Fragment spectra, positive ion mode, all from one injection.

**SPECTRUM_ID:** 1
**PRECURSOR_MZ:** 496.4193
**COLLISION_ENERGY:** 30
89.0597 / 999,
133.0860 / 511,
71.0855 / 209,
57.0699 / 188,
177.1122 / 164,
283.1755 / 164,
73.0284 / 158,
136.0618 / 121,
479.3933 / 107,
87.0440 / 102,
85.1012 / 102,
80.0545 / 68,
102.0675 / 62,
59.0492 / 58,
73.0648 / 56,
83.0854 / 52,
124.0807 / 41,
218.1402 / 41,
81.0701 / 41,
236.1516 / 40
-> Tentatively 3,6,9,12,15,18-Hexaoxadotriacontan-1-ol, CCCCCCCCCCCCCCOCCOCCOCCOCCOCCOCCO or a related isomer (C26H54O7, [M+NH4]+). Estimated probability 0.56. The spectrum may be mixed. Observed at 5.1 min.
Candidates for C26H54O7 [M+NH4]+, with the chance of each: 0.56 3,6,9,12,15,18-Hexaoxadotriacontan-1-ol, CCCCCCCCCCCCCCOCCOCCOCCOCCOCCOCCO; 0.44 something else

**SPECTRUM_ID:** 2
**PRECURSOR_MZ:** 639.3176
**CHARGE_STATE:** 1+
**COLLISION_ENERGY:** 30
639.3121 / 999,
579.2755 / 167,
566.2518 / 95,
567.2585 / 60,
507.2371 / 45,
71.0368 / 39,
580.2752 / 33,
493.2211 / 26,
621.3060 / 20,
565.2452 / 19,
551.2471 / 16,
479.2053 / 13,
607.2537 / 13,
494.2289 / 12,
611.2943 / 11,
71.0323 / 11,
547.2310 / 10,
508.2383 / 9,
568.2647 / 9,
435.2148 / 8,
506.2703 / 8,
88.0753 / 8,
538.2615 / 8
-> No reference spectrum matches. Ranked ion formulas (unconfirmed): C37H43N4O6+ (74% of fragment height). The spectrum may be mixed. Observed at 4.7 min.

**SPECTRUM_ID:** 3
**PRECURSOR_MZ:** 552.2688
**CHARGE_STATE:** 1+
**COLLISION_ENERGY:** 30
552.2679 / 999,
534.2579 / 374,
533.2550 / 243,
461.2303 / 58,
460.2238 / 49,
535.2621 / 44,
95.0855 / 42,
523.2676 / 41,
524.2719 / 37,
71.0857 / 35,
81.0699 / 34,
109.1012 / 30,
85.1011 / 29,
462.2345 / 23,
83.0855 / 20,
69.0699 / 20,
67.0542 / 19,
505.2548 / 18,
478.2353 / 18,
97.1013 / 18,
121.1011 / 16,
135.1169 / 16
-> Ion formula probably C33H35N4O4+. What was isolated is the M+1 isotope of that ion. Observed at 5.1 min.

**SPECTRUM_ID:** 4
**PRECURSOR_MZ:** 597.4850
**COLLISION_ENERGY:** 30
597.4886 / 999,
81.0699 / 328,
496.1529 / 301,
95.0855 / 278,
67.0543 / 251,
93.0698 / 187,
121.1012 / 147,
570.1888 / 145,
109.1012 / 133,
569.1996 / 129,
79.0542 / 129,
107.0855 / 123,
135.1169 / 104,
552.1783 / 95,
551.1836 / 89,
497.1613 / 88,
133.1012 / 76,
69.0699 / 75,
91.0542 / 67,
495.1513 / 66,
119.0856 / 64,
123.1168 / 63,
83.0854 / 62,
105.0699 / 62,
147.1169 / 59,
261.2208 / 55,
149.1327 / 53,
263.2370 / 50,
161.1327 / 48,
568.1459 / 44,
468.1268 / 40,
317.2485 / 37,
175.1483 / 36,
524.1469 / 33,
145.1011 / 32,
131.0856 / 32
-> Ion formula probably C39H65O4+. The spectrum may be mixed. Observed at 5.4 min.

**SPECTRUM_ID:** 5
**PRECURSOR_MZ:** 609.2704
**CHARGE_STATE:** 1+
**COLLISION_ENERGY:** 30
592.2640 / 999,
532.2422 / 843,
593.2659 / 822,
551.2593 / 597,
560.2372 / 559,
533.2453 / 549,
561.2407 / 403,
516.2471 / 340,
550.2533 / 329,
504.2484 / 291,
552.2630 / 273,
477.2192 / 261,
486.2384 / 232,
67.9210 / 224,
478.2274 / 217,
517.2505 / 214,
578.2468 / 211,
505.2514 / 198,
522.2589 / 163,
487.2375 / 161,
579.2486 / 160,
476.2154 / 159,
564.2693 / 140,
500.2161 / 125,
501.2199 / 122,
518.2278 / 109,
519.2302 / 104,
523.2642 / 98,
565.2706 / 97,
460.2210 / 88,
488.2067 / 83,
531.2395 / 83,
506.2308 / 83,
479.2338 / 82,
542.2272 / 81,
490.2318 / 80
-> Ion formula probably C35H37N4O6+. Observed at 4.9 min.

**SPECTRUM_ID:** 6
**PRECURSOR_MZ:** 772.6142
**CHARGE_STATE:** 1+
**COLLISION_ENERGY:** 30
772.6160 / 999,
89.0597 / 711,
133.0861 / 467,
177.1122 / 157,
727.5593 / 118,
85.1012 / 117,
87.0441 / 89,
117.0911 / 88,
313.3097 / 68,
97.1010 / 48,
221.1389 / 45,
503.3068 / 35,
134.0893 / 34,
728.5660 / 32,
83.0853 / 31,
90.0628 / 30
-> Tentatively CCCCCCCCCCCCCCCCCCOCCOCCOCCOCCOCCOCCOCCOCCOCCOCCOCCO or a related isomer (C40H82O12, [M+NH4]+). Estimated probability 0.69. Observed at 5.2 min.
Candidates for C40H82O12 [M+NH4]+, with the chance of each: 0.69 CCCCCCCCCCCCCCCCCCOCCOCCOCCOCCOCCOCCOCCOCCOCCOCCOCCO; 0.31 something else

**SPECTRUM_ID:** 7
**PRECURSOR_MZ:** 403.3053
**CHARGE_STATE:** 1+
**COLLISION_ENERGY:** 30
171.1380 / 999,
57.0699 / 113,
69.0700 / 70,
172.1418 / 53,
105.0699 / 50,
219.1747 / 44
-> Likely formula C22H42O6 ([M+H]+, ion C22H43O6+). Estimated probability 0.82. Observed at 4.9 min.
Candidates for C22H42O6 [M+H]+, with the chance of each: 0.24 Triethylene glycol bis(2-ethylhexanoate), CCCCC(CC)C(=O)OCCOCCOCCOC(=O)C(CC)CCCC; 0.08 Span 40, CCCCCCCCCCCCCCCC(=O)OCC(O)C1OCC(O)C1O; 0.04 CCCCC(CC)C(=O)OC(C)OCCOC(C)OC(=O)C(CC)CCCC; 0.64 something else

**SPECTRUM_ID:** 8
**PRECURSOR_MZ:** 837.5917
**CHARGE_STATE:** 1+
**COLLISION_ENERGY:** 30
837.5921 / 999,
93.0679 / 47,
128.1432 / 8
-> Likely formula C42H86O14 ([M+Na]+, ion C42H86NaO14+). Likely class: Organooxygen compounds. Another ion of the same compound would help confirm this. Estimated probability 0.89. Observed at 5.2 min.

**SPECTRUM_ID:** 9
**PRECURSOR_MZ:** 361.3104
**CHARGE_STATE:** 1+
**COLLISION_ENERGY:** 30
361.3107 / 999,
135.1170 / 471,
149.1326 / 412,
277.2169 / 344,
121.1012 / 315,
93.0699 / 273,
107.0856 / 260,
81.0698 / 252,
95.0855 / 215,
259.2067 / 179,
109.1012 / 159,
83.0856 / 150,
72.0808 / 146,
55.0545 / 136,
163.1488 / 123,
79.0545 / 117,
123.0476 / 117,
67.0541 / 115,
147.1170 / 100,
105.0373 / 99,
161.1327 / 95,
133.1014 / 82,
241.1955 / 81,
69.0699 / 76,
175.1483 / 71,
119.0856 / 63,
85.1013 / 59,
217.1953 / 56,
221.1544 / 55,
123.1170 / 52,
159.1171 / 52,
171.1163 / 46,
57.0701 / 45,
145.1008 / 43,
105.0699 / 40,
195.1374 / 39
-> Likely formula C24H40O2 ([M+H]+, ion C24H41O2+). Estimated probability 0.77. Observed at 5.2 min.

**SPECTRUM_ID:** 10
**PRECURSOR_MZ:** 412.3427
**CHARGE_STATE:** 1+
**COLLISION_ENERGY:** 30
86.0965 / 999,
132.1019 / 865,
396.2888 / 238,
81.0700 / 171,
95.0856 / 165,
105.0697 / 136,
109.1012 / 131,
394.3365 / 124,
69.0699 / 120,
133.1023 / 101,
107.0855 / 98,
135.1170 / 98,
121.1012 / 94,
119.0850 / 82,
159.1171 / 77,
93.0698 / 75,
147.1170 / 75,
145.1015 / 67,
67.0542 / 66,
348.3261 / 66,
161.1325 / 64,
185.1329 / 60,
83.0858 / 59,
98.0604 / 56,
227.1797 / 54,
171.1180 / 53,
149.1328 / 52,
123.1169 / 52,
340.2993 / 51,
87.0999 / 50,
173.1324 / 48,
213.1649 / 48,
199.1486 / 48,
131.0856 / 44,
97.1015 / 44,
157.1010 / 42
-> Ion formula probably C24H46NO4+. Likely class: Carboxylic acids and derivatives. Estimated probability 0.87. Observed at 4.8 min.

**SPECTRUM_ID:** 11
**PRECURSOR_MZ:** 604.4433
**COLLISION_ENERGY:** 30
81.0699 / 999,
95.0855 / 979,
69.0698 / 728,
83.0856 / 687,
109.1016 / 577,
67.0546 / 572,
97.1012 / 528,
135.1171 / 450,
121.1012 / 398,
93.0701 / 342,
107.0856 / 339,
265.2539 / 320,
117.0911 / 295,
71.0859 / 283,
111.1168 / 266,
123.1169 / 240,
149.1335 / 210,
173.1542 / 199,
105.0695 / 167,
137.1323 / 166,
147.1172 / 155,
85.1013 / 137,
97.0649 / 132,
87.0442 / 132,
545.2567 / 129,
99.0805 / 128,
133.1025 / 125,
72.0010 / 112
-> Ion formula probably C32H62NO9+. Estimated probability 0.69. Observed at 5.0 min.

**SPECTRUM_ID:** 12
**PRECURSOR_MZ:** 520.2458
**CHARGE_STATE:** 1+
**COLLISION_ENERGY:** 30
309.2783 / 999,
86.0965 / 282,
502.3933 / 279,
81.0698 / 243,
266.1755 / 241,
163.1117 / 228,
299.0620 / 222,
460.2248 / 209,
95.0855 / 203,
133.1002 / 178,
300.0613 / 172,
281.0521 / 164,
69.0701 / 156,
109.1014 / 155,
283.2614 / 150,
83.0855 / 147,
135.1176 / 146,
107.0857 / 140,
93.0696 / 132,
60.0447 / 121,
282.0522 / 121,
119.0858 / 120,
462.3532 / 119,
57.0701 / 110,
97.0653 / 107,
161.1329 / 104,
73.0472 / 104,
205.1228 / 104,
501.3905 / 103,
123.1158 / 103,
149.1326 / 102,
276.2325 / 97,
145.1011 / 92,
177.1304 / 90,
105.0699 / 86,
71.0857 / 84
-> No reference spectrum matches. Formula: undetermined. Neutral losses: C2H4O2 to 460.2248. By mass alone: 163.1117 C11H15O+, 109.1014 C8H13+, 107.0857 C8H11+, 95.0855 C7H11+, 86.0965 C5H12N+, 83.0855 C6H11+, 81.0698 C6H9+, 69.0701 C5H9+. Often a marker: 86.0965 (leucine or isoleucine immonium); isomers are possible. Observed at 5.2 min.

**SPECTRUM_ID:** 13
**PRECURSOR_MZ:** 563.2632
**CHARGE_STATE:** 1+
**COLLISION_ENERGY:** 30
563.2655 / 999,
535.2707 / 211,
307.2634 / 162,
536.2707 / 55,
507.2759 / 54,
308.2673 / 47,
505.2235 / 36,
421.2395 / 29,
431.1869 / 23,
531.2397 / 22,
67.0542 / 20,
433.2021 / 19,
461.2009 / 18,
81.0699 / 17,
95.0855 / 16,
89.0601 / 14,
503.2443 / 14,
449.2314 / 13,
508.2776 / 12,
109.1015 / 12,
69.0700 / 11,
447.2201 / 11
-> Ion formula probably C34H35N4O4+. Estimated probability 0.51. Observed at 5.0 min.

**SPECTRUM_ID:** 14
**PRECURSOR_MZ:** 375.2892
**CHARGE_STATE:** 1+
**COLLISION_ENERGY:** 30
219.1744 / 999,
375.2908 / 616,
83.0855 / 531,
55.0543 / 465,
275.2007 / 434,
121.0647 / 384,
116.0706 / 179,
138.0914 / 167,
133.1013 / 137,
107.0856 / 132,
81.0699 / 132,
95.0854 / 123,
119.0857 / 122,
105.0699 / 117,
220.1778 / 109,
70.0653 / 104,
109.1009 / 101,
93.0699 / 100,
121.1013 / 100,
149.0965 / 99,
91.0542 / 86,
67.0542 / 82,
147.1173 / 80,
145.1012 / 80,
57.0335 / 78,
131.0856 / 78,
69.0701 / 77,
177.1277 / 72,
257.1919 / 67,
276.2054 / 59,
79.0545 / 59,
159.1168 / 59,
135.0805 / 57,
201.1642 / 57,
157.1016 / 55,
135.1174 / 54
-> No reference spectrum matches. Formula: undetermined. By mass alone: 138.0914 C8H12NO+, 133.1013 C10H13+, 121.0647 C8H9O+, 116.0706 C5H10NO2+, 107.0856 C8H11+, 83.0855 C6H11+, 81.0699 C6H9+, 55.0543 C4H7+. Observed at 5.1 min.

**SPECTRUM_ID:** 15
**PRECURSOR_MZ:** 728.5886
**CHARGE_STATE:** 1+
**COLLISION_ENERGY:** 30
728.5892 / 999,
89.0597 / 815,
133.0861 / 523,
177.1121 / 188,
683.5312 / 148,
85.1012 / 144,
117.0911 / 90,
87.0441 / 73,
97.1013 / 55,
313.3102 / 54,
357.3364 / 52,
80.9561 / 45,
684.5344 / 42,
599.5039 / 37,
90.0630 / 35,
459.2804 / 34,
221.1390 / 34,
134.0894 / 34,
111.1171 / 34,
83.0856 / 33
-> Tentatively CCCCCCCCCCCCCCCCCCOCCOCCOCCOCCOCCOCCOCCOCCOCCOCCO or a related isomer (C38H78O11, [M+NH4]+). Likely class: Organooxygen compounds. Estimated probability 0.51. Observed at 5.2 min.
Candidates for C38H78O11 [M+NH4]+, with the chance of each: 0.51 CCCCCCCCCCCCCCCCCCOCCOCCOCCOCCOCCOCCOCCOCCOCCOCCO; 0.49 something else

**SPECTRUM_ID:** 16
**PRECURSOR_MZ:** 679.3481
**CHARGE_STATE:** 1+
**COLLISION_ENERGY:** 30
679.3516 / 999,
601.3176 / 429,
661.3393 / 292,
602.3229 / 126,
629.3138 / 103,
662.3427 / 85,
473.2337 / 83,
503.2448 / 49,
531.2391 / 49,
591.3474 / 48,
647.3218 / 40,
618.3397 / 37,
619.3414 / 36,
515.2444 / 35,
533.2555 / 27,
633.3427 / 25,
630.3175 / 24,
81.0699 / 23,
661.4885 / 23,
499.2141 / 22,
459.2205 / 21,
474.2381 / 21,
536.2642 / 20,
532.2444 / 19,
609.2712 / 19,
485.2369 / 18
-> Likely formula C40H46N4O6 ([M+H]+, ion C40H47N4O6+). Likely class: Tetrapyrroles and derivatives. Estimated probability 0.90. Observed at 5.4 min.

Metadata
Source: Medicago sativa (alfalfa silage)
Acquired on: Thermo Orbitrap Exploris 120
Method: positive mode
Material: alfalfa silage
Treatment: no inoculation (water spray control)
This injection: factor: No inoculation; chromatography: Reversed phase; Phenomenex Kinetex HILIC (50 x 2.1 mm, 2.6 μm); sample source: CK Silage
Dataset: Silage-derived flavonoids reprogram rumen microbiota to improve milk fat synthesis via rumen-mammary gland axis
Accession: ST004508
